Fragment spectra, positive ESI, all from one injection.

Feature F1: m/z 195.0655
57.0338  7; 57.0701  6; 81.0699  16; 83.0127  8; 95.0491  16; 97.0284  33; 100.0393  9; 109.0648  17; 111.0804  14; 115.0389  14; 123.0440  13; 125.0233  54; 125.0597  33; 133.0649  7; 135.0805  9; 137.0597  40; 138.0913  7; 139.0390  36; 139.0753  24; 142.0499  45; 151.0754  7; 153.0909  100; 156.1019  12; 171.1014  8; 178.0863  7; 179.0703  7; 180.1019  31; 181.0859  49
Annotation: C10H11O4+; most likely C10H10O4 as [M+H]+. No structure assigned. (p = 0.80). Elutes at 2.1 min.
Assigned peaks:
  57.0338 C3H5O+
  81.0699 C6H9+
  83.0127 C4H3O2+
  95.0491 C6H7O+
  97.0284 C5H5O2+
  109.0648 C7H9O+
  111.0804 C7H11O+
  115.0389 C5H7O3+
  123.0440 C7H7O2+
  125.0233 C6H5O3+
  125.0597 C7H9O2+
  133.0649 C9H9O+
  137.0597 C8H9O2+
  139.0390 C7H7O3+
  139.0753 C8H11O2+
  151.0754 C9H11O2+

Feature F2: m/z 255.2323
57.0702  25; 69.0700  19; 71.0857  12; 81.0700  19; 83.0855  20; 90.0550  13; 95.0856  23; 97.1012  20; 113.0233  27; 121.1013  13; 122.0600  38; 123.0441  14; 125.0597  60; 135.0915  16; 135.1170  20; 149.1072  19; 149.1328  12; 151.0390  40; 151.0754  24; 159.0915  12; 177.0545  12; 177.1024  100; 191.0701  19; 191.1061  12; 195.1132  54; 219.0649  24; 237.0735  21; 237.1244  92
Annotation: Ion formula C16H31O2+; adduct and structure open. A better scan would help confirm this. Some main peaks are unassigned, so the spectrum may be mixed. Elutes at 2.1 min.

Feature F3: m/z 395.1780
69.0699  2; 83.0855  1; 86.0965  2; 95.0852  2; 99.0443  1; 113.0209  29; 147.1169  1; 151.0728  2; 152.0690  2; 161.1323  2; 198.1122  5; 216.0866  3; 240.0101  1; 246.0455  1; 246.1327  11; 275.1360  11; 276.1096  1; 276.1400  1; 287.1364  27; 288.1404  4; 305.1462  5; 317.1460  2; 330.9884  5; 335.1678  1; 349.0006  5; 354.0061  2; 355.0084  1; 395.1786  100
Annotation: Tentative composition C17H28N2NaO7+. (p = 0.68). Elutes at 2.1 min.
Assigned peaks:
  69.0699 C5H9+
  83.0855 C6H11+
  86.0965 C5H12N+
  95.0852 C7H11+
  99.0443 C5H7O2+
  113.0209 C3H6NaO3+
  147.1169 C11H15+
  151.0728 C7H12NaO2+
  152.0690 C6H11NNaO2+
  161.1323 C12H17+
  198.1122 C10H16NO3+
  216.0866 C9H14NO5+
  246.1327 C11H20NO5+
  275.1360 C13H20N2NaO3+
  287.1364 C14H20N2NaO3+
  395.1786 precursor

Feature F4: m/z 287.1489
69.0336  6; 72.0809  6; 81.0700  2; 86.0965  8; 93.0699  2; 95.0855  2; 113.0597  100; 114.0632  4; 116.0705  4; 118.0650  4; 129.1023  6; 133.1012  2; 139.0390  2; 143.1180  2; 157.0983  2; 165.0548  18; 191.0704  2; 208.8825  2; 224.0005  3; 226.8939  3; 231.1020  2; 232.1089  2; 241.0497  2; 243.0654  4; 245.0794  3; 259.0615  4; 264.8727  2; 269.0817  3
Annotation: [M+H]+ of C14H22O6; best candidate, uncertain: C=C(C)C(=O)OCCOCCOCCOC(=O)C(=C)C. A better scan would help confirm this. (p = 0.59). Elutes at 2.1 min.
Structure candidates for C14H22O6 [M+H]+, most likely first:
  0.59 C=C(C)C(=O)OCCOCCOCCOC(=O)C(=C)C
  0.41 none of these
Assigned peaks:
  69.0336 C4H5O+
  113.0597 C6H9O2+

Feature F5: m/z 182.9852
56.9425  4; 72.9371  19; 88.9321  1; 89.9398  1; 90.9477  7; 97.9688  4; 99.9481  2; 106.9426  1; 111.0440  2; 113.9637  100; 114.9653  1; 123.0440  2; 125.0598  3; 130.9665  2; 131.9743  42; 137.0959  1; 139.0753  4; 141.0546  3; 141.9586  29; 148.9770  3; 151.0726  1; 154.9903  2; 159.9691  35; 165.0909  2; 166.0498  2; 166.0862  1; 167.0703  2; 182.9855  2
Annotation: Likely inorganic or metal-containing ion. (p = 0.80). Elutes at 2.1 min.

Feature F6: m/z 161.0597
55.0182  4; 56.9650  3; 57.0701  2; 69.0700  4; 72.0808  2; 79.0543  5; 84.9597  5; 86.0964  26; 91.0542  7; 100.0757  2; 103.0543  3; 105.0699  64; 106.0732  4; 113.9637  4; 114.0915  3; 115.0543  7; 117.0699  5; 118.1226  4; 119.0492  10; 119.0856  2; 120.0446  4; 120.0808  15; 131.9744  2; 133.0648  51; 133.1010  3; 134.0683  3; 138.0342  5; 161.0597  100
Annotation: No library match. No confident formula. Precursor loses CO to 133.0648, C2H2O to 119.0492, CH2O2 to 115.0543. Small ions: 117.0699 C9H9+, 115.0543 C9H7+, 105.0699 C8H9+, 103.0543 C8H7+, 91.0542 C7H7+, 86.0964 C5H12N+, 79.0543 C6H7+, 55.0182 C3H3O+. Elutes at 2.1 min.

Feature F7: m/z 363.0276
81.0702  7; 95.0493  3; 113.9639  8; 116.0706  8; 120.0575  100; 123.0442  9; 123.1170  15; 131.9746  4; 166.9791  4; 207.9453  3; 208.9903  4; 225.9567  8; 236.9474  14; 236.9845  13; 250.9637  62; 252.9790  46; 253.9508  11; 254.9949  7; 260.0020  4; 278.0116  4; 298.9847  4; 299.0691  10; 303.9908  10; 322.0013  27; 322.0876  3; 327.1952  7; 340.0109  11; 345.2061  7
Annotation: Probably not a sample metabolite as such: iron adduct ion, FeC14H15N2O6+. (p = 0.57). Elutes at 2.2 min.

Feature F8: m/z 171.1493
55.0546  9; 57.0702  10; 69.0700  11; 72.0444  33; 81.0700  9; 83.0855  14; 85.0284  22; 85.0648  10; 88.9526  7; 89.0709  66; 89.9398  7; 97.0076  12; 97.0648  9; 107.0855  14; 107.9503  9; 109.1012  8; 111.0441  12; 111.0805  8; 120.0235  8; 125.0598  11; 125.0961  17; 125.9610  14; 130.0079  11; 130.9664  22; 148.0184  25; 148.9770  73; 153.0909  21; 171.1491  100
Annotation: Tentative composition C9H19N2O+. Elutes at 2.2 min.

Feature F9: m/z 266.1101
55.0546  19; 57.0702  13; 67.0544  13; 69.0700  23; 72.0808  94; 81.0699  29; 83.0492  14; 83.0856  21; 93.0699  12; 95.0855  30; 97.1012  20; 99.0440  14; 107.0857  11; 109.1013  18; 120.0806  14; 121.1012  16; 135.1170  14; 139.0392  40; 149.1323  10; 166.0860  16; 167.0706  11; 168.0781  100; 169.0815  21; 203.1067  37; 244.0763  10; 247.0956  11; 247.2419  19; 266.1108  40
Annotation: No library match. No confident formula. Small ions: 167.0706 C9H11O3+, 139.0392 C7H7O3+, 99.0440 C5H7O2+, 83.0856 C6H11+, 83.0492 C5H7O+, 81.0699 C6H9+, 72.0808 C4H10N+, 69.0700 C5H9+, 67.0544 C5H7+, 57.0702 C4H9+, 55.0546 C4H7+. Elutes at 2.2 min.

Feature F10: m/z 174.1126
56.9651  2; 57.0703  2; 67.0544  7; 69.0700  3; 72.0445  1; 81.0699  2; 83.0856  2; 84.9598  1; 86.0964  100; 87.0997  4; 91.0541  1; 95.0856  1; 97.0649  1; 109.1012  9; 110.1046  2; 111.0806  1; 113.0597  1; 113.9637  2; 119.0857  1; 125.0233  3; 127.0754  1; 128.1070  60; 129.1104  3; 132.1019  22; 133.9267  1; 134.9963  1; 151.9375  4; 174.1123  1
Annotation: [M+H]+ of C8H15NO3; a weak lead is N-acetyl-l-leucine, CC(=O)NC(CC(C)C)C(=O)O or something close to it. (p = 0.63). Elutes at 2.2 min.
Structure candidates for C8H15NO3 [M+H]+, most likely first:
  0.63 N-acetyl-l-leucine, CC(=O)NC(CC(C)C)C(=O)O
  0.06 N-Acetyl-allo-isoleucine, CCC(C)C(NC(C)=O)C(=O)O
  0.06 N-acetyl-d-norleucine, CCCCC(NC(C)=O)C(=O)O
  0.25 none of these
Assigned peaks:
  67.0544 C5H7+
  86.0964 C5H12N+
  128.1070 C7H14NO+
  132.1019 C6H14NO2+
  174.1123 precursor

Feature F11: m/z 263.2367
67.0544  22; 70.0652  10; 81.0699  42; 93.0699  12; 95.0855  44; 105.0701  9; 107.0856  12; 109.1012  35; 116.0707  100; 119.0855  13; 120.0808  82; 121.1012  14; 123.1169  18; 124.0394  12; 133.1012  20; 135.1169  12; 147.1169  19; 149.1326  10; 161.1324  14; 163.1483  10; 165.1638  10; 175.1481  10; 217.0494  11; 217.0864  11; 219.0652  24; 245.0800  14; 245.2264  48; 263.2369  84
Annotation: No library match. No confident formula. Precursor loses H2O to 245.2264. Small ions: 165.1638 C12H21+, 163.1483 C12H19+, 161.1324 C12H17+, 149.1326 C11H17+, 147.1169 C11H15+, 135.1169 C10H15+, 133.1012 C10H13+, 123.1169 C9H15+, 121.1012 C9H13+, 119.0855 C9H11+, 109.1012 C8H13+, 107.0856 C8H11+, 105.0701 C8H9+, 95.0855 C7H11+, 93.0699 C7H9+, 81.0699 C6H9+, 67.0544 C5H7+. Elutes at 2.2 min.

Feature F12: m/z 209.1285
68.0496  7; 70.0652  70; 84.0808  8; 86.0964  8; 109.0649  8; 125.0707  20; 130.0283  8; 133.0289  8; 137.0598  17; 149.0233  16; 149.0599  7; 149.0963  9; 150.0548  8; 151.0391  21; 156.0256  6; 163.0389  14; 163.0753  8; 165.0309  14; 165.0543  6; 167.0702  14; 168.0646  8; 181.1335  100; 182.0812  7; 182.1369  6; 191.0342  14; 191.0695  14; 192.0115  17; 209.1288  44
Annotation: Tentative composition C11H17N2O2+. (p = 0.81). Elutes at 2.2 min.
Assigned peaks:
  68.0496 C4H6N+
  70.0652 C4H8N+
  84.0808 C5H10N+
  86.0964 C5H12N+
  109.0649 C7H9O+
  125.0707 C6H9N2O+
  137.0598 C8H9O2+
  149.0599 C9H9O2+
  149.0963 C10H13O+
  150.0548 C8H8NO2+
  163.0753 C10H11O2+
  181.1335 C10H17N2O+
  209.1288 precursor

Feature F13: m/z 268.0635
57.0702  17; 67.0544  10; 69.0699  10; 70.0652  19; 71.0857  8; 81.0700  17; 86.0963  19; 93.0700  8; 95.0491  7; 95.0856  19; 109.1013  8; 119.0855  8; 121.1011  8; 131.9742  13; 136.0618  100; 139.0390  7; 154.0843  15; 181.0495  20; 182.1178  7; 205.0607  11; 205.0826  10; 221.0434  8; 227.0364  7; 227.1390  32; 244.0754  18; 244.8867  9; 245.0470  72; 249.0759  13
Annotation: Tentative composition C12H14NO4S+. Another ion of the same compound would help confirm this. Elutes at 2.2 min.

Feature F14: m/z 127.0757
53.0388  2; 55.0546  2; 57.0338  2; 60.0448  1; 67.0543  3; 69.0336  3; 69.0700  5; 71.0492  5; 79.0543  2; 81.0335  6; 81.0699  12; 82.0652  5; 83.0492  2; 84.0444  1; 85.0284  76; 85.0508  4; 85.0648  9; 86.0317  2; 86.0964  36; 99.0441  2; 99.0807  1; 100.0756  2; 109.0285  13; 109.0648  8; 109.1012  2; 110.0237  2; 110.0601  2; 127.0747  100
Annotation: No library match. No confident formula. Precursor loses H2O to 109.0648, C2H2O to 85.0648, C3H6 to 85.0284, CH2O2 to 81.0699. Small ions: 109.0648 C7H9O+, 85.0648 C5H9O+, 85.0284 C4H5O2+, 82.0652 C5H8N+, 81.0699 C6H9+, 81.0335 C5H5O+, 71.0492 C4H7O+, 69.0700 C5H9+. Elutes at 2.2 min.

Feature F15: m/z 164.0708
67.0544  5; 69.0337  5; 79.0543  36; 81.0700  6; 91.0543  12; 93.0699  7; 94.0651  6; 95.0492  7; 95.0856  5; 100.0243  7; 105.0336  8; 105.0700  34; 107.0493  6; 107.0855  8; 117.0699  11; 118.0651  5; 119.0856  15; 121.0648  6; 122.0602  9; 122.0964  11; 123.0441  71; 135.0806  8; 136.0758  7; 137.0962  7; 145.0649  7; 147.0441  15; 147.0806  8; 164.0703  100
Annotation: Tentative composition C9H10NO2+. (p = 0.78). Elutes at 2.2 min.
Assigned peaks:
  67.0544 C5H7+
  69.0337 C4H5O+
  79.0543 C6H7+
  81.0700 C6H9+
  91.0543 C7H7+
  93.0699 C7H9+
  94.0651 C6H8N+
  95.0492 C6H7O+
  105.0336 C7H5O+
  105.0700 C8H9+
  107.0493 C7H7O+
  118.0651 C8H8N+
  121.0648 C8H9O+
  122.0602 C7H8NO+
  123.0441 C7H7O2+
  136.0758 C8H10NO+
  147.0441 C9H7O2+
  164.0703 precursor

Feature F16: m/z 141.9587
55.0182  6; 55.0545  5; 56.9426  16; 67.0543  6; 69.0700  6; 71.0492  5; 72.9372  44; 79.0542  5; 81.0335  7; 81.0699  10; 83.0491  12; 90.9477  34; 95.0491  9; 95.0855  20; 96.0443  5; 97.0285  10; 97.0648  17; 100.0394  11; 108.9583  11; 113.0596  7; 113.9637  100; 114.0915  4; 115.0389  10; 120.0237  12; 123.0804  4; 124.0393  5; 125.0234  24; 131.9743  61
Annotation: Probably not a sample metabolite as such: iron adduct ion, FeC3H4NO2+. (p = 0.97). Elutes at 2.3 min.

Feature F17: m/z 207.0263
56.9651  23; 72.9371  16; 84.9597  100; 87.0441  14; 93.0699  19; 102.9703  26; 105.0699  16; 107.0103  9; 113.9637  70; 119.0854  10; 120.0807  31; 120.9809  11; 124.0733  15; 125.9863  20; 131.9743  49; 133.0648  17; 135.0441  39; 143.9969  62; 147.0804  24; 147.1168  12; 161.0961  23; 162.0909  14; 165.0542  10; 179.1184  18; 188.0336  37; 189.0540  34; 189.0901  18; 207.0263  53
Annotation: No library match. No confident formula. Small ions: 87.0441 C4H7O2+. Elutes at 2.3 min.

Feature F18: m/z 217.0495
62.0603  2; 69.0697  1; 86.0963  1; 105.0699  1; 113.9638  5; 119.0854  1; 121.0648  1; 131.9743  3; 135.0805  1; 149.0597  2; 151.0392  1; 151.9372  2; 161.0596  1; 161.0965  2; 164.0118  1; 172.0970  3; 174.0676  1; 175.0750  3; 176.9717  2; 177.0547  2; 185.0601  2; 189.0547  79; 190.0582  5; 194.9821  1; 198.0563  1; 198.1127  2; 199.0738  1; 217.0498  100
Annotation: Tentative composition C12H9O4+. (p = 0.63). Elutes at 2.3 min.
Assigned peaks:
  189.0547 C11H9O3+
  217.0498 precursor

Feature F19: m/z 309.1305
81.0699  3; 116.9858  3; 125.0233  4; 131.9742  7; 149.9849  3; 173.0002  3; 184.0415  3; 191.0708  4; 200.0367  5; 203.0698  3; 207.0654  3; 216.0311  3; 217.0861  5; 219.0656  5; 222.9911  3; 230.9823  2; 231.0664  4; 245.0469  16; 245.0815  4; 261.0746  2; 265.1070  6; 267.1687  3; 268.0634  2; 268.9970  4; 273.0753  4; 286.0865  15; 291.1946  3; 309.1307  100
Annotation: Ion formula C14H22NaO6+; adduct and structure open. A better scan would help confirm this. Elutes at 2.3 min.

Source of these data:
Sample origin: Alternaria
Instrument: Q Exactive
Time: 3 weeks
Method: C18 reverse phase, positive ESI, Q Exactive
Extract: ethyl acetate
Material: fungal culture extract
Data set: Chemical and Genetic Fungal Diversity
